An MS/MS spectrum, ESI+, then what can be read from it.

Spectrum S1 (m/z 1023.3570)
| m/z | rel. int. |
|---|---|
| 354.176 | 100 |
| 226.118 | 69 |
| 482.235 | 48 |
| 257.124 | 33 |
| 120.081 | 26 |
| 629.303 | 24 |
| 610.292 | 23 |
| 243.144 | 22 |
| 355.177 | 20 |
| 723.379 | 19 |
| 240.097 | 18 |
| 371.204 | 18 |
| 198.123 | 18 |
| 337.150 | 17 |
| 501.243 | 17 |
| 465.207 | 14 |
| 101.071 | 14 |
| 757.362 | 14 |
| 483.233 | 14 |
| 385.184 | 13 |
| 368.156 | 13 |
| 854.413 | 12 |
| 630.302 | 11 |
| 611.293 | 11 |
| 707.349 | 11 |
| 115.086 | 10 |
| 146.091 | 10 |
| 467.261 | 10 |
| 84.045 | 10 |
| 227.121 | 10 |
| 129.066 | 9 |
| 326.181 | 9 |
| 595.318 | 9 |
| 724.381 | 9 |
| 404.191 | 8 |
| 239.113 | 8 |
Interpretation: By mass alone: 146.091 C5H12N3O2+, 129.066 C5H9N2O2+, 115.086 C5H11N2O+, 101.071 C4H9N2O+, 84.045 C4H6NO+. tR 4.4 min.

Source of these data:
Source given for the study: food metagenome
Instrument: maXis
Method: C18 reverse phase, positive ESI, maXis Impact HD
Extract: ethanol-water
Material: food
Study: GFOP - Food - Plate1-26;28
